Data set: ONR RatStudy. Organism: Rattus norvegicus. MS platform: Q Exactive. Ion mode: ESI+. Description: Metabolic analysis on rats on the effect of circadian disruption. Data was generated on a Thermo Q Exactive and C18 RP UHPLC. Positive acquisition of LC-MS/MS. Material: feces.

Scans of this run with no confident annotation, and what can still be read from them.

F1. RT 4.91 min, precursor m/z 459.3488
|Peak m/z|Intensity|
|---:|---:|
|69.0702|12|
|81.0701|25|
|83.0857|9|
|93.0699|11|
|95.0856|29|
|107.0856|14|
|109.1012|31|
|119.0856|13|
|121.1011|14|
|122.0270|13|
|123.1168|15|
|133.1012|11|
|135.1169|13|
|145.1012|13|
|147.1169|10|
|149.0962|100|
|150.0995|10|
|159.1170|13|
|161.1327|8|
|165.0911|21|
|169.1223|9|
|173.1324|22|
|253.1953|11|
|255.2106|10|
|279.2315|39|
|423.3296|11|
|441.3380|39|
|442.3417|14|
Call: Mass differences fit H2O to 441.3380, 2 H2O to 423.3296. Best ion formula, uncertain: C29H47O4+. Estimated probability 0.52.

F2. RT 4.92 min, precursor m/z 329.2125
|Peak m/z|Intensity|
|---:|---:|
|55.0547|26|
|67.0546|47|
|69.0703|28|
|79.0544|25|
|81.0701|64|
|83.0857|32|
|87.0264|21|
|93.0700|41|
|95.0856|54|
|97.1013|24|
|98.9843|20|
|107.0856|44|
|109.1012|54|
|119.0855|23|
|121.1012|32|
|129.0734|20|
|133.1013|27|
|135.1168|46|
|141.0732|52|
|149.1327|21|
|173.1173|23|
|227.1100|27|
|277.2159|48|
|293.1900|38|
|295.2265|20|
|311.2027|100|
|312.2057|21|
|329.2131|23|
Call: Mass differences fit H2O to 311.2027, 2 H2O to 293.1900. Best ion formula, uncertain: C21H29O3+. This scan alone may not settle the call. Estimated probability 0.76.

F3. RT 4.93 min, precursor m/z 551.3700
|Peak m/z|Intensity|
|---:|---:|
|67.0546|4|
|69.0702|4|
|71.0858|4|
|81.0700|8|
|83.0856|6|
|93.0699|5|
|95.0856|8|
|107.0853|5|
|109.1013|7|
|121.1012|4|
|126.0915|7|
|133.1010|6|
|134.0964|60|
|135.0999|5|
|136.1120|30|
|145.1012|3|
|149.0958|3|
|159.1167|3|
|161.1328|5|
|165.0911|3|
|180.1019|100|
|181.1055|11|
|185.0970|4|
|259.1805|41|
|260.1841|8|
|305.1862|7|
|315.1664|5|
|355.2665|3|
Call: By mass alone: 136.1120 C9H14N+, 134.0964 C9H12N+, 133.1010 C10H13+, 109.1013 C8H13+, 107.0853 C8H11+, 95.0856 C7H11+, 83.0856 C6H11+, 81.0700 C6H9+. Ranked ion formulas (unconfirmed): C30H51N2O7+, score 0.34.

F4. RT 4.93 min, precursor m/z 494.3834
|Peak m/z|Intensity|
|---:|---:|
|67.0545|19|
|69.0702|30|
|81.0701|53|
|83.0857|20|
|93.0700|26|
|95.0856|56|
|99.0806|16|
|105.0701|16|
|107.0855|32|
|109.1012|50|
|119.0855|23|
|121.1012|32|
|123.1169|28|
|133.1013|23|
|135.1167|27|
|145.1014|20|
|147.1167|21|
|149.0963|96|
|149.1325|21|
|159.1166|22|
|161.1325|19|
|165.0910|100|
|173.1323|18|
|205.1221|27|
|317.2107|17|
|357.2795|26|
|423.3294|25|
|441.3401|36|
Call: Best ion formula, uncertain: C29H52NO5+. Another ion of the same compound would help confirm this. Estimated probability 0.51.

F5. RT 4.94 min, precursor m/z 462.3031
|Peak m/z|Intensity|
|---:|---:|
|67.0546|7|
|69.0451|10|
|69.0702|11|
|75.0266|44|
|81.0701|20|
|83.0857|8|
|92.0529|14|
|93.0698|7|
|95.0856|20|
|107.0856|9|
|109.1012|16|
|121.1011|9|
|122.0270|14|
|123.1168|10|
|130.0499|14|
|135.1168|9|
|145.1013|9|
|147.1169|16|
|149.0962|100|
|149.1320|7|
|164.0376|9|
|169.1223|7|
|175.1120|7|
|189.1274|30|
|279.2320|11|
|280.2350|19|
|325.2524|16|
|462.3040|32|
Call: Ion C27H44NO3S+, likely [M+H]+ of C27H43NO3S; structure open. This scan alone may not settle the call. Estimated probability 0.76.

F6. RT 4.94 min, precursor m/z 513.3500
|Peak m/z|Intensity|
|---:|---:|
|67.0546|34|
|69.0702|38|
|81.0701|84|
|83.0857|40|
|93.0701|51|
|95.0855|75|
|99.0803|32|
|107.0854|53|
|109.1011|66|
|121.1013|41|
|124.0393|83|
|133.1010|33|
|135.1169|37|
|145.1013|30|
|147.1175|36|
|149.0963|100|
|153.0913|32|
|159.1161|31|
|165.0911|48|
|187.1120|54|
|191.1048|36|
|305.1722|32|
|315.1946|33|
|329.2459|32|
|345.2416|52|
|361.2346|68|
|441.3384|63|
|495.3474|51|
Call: By mass alone: 135.1169 C10H15+, 109.1011 C8H13+, 107.0854 C8H11+, 95.0855 C7H11+, 93.0701 C7H9+, 83.0857 C6H11+, 81.0701 C6H9+, 69.0702 C5H9+.

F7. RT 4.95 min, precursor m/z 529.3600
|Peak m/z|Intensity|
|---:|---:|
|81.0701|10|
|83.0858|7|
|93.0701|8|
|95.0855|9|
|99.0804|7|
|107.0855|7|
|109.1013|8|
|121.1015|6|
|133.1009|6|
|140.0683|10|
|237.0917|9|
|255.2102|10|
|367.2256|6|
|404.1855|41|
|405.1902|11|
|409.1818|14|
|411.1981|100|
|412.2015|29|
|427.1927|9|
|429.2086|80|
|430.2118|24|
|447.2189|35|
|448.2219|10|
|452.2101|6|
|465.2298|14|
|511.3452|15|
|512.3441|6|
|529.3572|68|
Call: By mass alone: 133.1009 C10H13+, 109.1013 C8H13+, 107.0855 C8H11+, 95.0855 C7H11+, 93.0701 C7H9+, 83.0858 C6H11+, 81.0701 C6H9+.

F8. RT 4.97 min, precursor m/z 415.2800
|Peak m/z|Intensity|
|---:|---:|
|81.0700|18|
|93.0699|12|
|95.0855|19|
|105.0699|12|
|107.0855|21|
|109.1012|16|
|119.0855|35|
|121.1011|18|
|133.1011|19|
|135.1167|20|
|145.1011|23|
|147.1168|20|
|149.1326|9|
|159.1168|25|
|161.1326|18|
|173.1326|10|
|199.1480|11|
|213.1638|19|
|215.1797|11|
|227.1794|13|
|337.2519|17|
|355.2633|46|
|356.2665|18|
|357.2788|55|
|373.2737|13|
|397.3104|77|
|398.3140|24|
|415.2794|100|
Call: Main product ions: 355.2633 C24H35O2+, 119.0855 C9H11+. Composition C24H40NaO4+; not identified further. Likely class: Steroids and steroid derivatives. Estimated probability 1.00.

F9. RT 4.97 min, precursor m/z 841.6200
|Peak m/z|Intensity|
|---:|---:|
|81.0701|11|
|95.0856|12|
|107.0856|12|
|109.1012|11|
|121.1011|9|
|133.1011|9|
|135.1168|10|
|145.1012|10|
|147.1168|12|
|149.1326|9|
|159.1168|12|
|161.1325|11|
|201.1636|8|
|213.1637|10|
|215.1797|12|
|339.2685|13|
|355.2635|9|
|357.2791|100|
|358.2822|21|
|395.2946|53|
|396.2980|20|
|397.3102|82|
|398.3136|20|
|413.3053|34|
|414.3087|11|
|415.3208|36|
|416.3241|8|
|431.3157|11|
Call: By mass alone: 161.1325 C12H17+, 159.1168 C12H15+, 147.1168 C11H15+, 135.1168 C10H15+, 109.1012 C8H13+, 107.0856 C8H11+, 95.0856 C7H11+, 81.0701 C6H9+.

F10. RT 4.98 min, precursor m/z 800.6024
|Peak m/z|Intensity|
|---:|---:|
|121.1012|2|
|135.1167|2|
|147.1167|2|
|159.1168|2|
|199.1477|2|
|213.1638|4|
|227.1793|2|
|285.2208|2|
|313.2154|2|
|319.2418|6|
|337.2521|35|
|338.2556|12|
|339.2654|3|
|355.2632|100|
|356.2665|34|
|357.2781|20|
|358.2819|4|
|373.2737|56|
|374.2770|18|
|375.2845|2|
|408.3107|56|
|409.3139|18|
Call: Best ion formula, uncertain: C48H82NO8+. Another ion of the same compound would help confirm this. Estimated probability 0.79.

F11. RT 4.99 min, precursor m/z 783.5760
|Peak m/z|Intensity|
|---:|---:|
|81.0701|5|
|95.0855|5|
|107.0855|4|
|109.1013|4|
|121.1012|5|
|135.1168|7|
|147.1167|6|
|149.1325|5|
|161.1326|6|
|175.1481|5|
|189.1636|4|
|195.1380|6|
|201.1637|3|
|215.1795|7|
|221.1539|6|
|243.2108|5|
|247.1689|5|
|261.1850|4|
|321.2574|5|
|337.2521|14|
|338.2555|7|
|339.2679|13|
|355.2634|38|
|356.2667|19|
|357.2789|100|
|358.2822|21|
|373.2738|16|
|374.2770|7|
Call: Tentatively CC(CCC(=O)O)C1CCC2C3C(O)CC4CC(OC(=O)CCC(C)C5CCC6C7C(O)CC8CC(O)CCC8(C)C7CC(O)C56C)CCC4(C)C3CCC12C or a related isomer (C48H78O8, [M+H]+). Estimated probability 0.51.
Candidates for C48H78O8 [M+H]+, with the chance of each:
38% CC(CCC(=O)O)C1CCC2C3C(O)CC4CC(OC(=O)CCC(C)C5CCC6C7C(O)CC8CC(O)CCC8(C)C7CC(O)C56C)CCC4(C)C3CCC12C
10% CC(CCC(=O)OC1CCC2(C)C(C1)CC(O)C1C2CC(O)C2(C)C(C(C)CCC(=O)O)CCC12)C1CCC2C3CCC4CC(O)CCC4(C)C3CC(O)C12C
7% CC(CCC(=O)OC1CCC2(C)C(C1)CC(O)C1C2CC(O)C2(C)C(C(C)CCC(=O)O)CCC12)C1CCC2C3C(O)CC4CC(O)CCC4(C)C3CCC12C
45% none of these

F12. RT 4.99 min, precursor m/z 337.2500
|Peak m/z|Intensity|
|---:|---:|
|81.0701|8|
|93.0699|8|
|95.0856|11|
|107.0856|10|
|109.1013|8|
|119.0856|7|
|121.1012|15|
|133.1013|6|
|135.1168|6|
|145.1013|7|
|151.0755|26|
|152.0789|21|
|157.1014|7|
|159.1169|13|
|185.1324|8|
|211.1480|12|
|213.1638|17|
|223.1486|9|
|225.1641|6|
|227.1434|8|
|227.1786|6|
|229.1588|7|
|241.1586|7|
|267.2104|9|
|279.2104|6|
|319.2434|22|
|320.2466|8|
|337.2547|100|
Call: By mass alone: 159.1169 C12H15+, 157.1014 C12H13+, 119.0856 C9H11+, 109.1013 C8H13+, 107.0856 C8H11+, 95.0856 C7H11+, 93.0699 C7H9+, 81.0701 C6H9+.

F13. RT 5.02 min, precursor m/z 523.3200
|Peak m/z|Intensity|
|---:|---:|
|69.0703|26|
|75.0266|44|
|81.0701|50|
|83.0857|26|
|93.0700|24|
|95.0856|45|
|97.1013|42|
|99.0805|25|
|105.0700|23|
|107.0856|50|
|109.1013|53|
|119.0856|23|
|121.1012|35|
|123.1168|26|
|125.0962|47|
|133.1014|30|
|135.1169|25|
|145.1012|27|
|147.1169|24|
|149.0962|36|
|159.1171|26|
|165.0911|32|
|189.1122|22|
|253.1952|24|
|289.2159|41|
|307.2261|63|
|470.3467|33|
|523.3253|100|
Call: Best ion formula, uncertain: C27H48NaO8+. This scan alone may not settle the call. Estimated probability 0.70.

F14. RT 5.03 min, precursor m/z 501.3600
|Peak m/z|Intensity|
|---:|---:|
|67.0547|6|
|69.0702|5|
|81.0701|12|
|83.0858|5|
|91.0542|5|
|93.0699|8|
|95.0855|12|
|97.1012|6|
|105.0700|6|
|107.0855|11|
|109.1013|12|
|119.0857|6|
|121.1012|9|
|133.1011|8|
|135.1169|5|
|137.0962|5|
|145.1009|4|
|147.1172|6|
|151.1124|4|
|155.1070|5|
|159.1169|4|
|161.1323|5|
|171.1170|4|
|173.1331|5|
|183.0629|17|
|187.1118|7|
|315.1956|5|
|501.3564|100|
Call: By mass alone: 133.1011 C10H13+, 109.1013 C8H13+, 107.0855 C8H11+, 105.0700 C8H9+, 95.0855 C7H11+, 93.0699 C7H9+, 81.0701 C6H9+, 67.0547 C5H7+.

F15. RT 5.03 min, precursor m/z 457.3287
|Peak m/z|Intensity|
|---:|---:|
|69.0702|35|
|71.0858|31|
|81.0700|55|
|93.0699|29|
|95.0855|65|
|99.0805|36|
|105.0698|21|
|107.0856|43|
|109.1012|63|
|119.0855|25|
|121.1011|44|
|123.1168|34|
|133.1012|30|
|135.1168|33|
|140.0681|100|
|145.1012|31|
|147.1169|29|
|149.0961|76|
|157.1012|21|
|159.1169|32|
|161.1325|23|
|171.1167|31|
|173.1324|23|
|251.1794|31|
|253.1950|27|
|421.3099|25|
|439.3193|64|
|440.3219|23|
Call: Mass differences fit H2O to 439.3193, 2 H2O to 421.3099. Best ion formula, uncertain: C29H45O4+. This scan alone may not settle the call. Estimated probability 0.89.

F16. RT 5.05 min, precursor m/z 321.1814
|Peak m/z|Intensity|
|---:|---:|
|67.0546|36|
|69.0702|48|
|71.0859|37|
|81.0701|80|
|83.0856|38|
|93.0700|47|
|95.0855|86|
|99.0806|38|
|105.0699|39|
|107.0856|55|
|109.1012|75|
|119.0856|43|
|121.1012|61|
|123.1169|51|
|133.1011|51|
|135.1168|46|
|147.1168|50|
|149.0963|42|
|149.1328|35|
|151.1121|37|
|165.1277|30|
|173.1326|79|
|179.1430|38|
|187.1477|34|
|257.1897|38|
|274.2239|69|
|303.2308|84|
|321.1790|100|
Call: By mass alone: 173.1326 C13H17+, 147.1168 C11H15+, 133.1011 C10H13+, 123.1169 C9H15+, 109.1012 C8H13+, 107.0856 C8H11+, 95.0855 C7H11+, 81.0701 C6H9+.

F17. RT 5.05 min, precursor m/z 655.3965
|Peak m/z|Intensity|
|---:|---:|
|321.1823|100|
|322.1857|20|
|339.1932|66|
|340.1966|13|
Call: Best ion formula, uncertain: C40H56NaO6+. Estimated probability 0.75.

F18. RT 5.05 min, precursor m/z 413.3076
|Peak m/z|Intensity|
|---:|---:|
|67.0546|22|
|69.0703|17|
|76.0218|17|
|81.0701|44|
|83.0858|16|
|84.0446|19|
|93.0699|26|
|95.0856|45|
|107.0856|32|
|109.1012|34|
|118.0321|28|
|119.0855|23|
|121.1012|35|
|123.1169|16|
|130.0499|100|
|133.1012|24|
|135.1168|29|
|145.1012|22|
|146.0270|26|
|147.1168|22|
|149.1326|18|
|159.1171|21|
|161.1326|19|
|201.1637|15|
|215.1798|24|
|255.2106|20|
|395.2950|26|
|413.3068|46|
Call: Composition C27H41O3+; not identified further. This scan alone may not settle the call. Estimated probability 0.94.

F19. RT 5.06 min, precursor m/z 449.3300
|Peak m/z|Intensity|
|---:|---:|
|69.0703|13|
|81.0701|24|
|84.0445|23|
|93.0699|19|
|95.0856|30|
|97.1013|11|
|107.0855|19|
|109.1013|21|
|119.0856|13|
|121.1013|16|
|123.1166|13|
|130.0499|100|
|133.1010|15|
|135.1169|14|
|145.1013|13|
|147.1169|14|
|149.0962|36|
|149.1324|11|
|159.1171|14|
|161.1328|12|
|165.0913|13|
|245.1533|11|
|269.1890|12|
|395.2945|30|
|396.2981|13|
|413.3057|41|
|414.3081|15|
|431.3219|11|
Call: By mass alone: 133.1010 C10H13+, 130.0499 C5H8NO3+, 109.1013 C8H13+, 107.0855 C8H11+, 95.0856 C7H11+, 93.0699 C7H9+, 84.0445 C4H6NO+, 81.0701 C6H9+. Possible markers: 84.0445 (glutamate or glutamine fragment).
